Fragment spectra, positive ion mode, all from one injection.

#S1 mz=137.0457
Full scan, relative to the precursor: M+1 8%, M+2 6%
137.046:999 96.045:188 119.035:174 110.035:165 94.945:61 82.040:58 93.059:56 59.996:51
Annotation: Likely Hypoxanthine, Oc1ncnc2nc[nH]c12 (C5H4N4O, [M+H]+). Estimated probability 0.72. It comes off at 13.8 min. Collision energy 53.
Assigned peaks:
82.040: C3H4N3+ (C2HNO lost)
110.035: C4H4N3O+ (HCN lost)
119.035: C5H3N4+ (H2O lost)
137.046: precursor
Candidates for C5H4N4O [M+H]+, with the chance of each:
Hypoxanthine, Oc1ncnc2nc[nH]c12, p=0.72
Allopurinol, Oc1ncnc2n[nH]cc12, p=0.05
not listed, p=0.23

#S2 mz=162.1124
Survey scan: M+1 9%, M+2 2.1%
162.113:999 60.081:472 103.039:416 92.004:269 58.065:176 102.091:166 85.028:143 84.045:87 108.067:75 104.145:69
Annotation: The ion is C7H16NO3+. A better scan would help confirm this. Estimated probability 0.98. It comes off at 13.8 min. Collision energy 53.
Assigned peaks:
58.065: C3H8N+
60.081: C3H10N+
84.045: C4H6NO+ (C3H10O2 lost)
85.028: C4H5O2+ (C3H11NO lost)
102.091: C5H12NO+ (C2H4O2 lost)
103.039: C4H7O3+ (C3H9N lost)
162.113: precursor

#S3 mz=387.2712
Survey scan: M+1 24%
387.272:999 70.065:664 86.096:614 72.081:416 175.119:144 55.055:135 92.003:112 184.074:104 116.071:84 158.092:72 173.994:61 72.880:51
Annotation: [M+H]+ of C17H34N6O4; a weak lead is VIR, CCC(C)C(NC(=O)C(N)C(C)C)C(=O)NC(CCCN=C(N)N)C(=O)O or something close to it. Likely class: Polypeptides. Estimated probability 0.52. It comes off at 14.1 min. Collision energy 53.
Assigned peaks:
55.055: C4H7+
70.065: C4H8N+
72.081: C4H10N+
86.096: C5H12N+
116.071: C5H10NO2+
158.092: C6H12N3O2+
175.119: C6H15N4O2+
387.272: precursor
Candidates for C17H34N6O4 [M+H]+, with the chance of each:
VIR, CCC(C)C(NC(=O)C(N)C(C)C)C(=O)NC(CCCN=C(N)N)C(=O)O, p=0.18
valylleucylarginine, CC(C)CC(NC(=O)C(N)C(C)C)C(=O)NC(CCCN=C(N)N)C(=O)O, p=0.10
not listed, p=0.72

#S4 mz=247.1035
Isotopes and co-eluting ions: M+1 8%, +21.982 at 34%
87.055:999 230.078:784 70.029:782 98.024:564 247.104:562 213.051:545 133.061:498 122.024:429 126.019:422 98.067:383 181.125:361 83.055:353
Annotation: Best ion formula, uncertain: C8H15N4O5+. Estimated probability 0.89. It comes off at 14.1 min. Collision energy 53.
Assigned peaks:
70.029: C3H4NO+
87.055: C3H7N2O+
98.024: C4H4NO2+
122.024: C6H4NO2+
126.019: C5H4NO3+
133.061: C4H9N2O3+
230.078: C8H12N3O5+ (NH3 lost)
247.104: precursor
Candidates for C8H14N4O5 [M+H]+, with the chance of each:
Asparaginyl-asparagine, NC(=O)CC(N)C(=O)NC(CC(N)=O)C(=O)O, p=0.39
NCC(=O)NCC(=O)NCC(=O)NCC(=O)O, p=0.15
Gly-Gly-Asn, NCC(=O)NCC(=O)NC(CC(N)=O)C(=O)O, p=0.07
not listed, p=0.39

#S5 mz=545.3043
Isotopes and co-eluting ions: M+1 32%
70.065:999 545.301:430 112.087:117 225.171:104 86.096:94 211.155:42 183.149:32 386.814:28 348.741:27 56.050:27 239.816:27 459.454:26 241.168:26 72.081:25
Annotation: Low-mass fragments fit 112.087 C5H10N3+, 86.096 C5H12N+, 70.065 C4H8N+. It comes off at 14.3 min. Collision energy 53.

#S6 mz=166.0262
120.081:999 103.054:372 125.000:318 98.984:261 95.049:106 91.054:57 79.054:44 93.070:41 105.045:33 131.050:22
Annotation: No annotation. The spectrum may be mixed. It comes off at 14.6 min. Collision energy 53.

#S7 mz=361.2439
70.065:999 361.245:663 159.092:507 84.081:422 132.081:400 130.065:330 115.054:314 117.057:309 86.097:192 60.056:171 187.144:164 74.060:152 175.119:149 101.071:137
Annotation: Low-mass fragments fit 159.092 C10H11N2+, 132.081 C9H10N+, 130.065 C9H8N+, 115.054 C9H7+, 101.071 C4H9N2O+, 86.097 C5H12N+, 84.081 C5H10N+, 74.060 C3H8NO+, 70.065 C4H8N+. Formula candidates: C16H33N4O5+, score 0.28. The spectrum may be mixed. It comes off at 15.3 min. Collision energy 53.

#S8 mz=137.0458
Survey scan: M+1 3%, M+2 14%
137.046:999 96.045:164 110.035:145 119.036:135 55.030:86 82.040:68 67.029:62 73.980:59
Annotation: Likely Hypoxanthine, Oc1ncnc2nc[nH]c12 (C5H4N4O, [M+H]+). Estimated probability 0.75. It comes off at 15.4 min. Collision energy 53.
Assigned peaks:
55.030: C2H3N2+ (C3H2N2O lost)
67.029: C3H3N2+ (C2H2N2O lost)
82.040: C3H4N3+ (C2HNO lost)
110.035: C4H4N3O+ (HCN lost)
119.036: C5H3N4+ (H2O lost)
137.046: precursor
Candidates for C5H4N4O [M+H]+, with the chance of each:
Hypoxanthine, Oc1ncnc2nc[nH]c12, p=0.75
Allopurinol, Oc1ncnc2n[nH]cc12, p=0.05
not listed, p=0.20

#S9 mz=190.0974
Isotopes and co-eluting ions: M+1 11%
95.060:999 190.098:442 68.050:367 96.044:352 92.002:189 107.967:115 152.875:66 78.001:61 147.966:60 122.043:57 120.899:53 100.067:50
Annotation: Best ion formula, uncertain: C10H12N3O+. The call may need more than this one scan. Estimated probability 0.83. It comes off at 15.6 min. Collision energy 53.
Assigned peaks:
68.050: C4H6N+
95.060: C5H7N2+ (C5H5NO lost)
96.044: C5H6NO+ (C5H6N2 lost)
190.098: precursor

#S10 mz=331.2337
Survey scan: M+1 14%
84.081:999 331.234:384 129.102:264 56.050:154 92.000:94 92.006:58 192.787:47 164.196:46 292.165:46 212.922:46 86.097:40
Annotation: [M+H]+ of C15H30N4O4; a weak lead is Lys-Leu-Ala, CC(C)CC(NC(=O)C(N)CCCCN)C(=O)NC(C)C(=O)O or something close to it. Estimated probability 0.50. It comes off at 15.7 min. Collision energy 53.
Assigned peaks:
56.050: C3H6N+
84.081: C5H10N+
86.097: C5H12N+
129.102: C6H13N2O+
331.234: precursor
Candidates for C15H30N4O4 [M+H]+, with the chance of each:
Lys-Ile-Ala, CCC(C)C(NC(=O)C(N)CCCCN)C(=O)NC(C)C(=O)O, p=0.18
Lys-Leu-Ala, CC(C)CC(NC(=O)C(N)CCCCN)C(=O)NC(C)C(=O)O, p=0.04
not listed, p=0.78

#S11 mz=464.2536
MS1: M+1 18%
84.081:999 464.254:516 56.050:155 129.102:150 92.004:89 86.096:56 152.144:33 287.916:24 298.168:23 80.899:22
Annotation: Low-mass fragments fit 129.102 C6H13N2O+, 86.096 C5H12N+, 84.081 C5H10N+, 56.050 C3H6N+. Formula candidates: C27H34N3O4+, score 0.15; C19H38N5O6S+, score 0.11. It comes off at 15.9 min. Collision energy 53.

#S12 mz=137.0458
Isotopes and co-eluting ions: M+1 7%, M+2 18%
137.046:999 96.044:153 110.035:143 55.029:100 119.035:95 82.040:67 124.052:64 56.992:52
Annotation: Likely Hypoxanthine, Oc1ncnc2nc[nH]c12 (C5H4N4O, [M+H]+). Estimated probability 0.75. It comes off at 16.1 min. Collision energy 53.
Assigned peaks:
55.029: C2H3N2+ (C3H2N2O lost)
82.040: C3H4N3+ (C2HNO lost)
110.035: C4H4N3O+ (HCN lost)
119.035: C5H3N4+ (H2O lost)
137.046: precursor
Candidates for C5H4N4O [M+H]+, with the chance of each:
Hypoxanthine, Oc1ncnc2nc[nH]c12, p=0.75
Allopurinol, Oc1ncnc2n[nH]cc12, p=0.05
not listed, p=0.20

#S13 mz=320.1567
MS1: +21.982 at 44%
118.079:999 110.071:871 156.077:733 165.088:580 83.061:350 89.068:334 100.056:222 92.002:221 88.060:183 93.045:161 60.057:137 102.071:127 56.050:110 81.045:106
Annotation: Low-mass fragments fit 156.077 C6H10N3O2+, 110.071 C5H8N3+, 93.045 C5H5N2+, 83.061 C4H7N2+, 81.045 C4H5N2+, 56.050 C3H6N+. It comes off at 16.2 min. Collision energy 53.

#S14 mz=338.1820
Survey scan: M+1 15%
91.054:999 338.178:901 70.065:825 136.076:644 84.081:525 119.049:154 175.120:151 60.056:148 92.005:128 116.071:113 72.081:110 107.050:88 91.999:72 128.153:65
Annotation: Low-mass fragments fit 136.076 C8H10NO+, 116.071 C5H10NO2+, 107.050 C7H7O+, 91.054 C7H7+, 84.081 C5H10N+, 72.081 C4H10N+, 70.065 C4H8N+. It comes off at 16.7 min. Collision energy 53.

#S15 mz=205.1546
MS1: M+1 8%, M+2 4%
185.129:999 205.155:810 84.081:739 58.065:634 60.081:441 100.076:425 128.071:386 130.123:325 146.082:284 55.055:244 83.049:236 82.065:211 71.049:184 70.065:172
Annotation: The ion is C9H21N2O3+. Estimated probability 0.99. It comes off at 17.1 min. Collision energy 53.
Assigned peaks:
55.055: C4H7+
58.065: C3H8N+
60.081: C3H10N+
70.065: C4H8N+
71.049: C4H7O+
82.065: C5H8N+
83.049: C5H7O+
84.081: C5H10N+
100.076: C5H10NO+
128.071: C6H10NO2+ (C3H11NO lost)
130.123: C7H16NO+ (C2H5NO2 lost)
146.082: C6H12NO3+ (C3H9N lost)
205.155: precursor
Candidates, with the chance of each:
3-Hydroxy-N6,N6,N6-trimethyl-lysine, C[N+](C)(C)CCCC(O)C(N)C(=O)O as [M]+, p=0.44
[(5S)-5-amino-5-carboxy-2-hydroxypentyl]-trimethylazanium, C[N+](C)(C)CC(O)CCC(N)C(=O)O as [M+H]+, p=0.06
not listed, p=0.50

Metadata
Mass spectrometer: Thermo Q Exactive Orbitrap
Preparation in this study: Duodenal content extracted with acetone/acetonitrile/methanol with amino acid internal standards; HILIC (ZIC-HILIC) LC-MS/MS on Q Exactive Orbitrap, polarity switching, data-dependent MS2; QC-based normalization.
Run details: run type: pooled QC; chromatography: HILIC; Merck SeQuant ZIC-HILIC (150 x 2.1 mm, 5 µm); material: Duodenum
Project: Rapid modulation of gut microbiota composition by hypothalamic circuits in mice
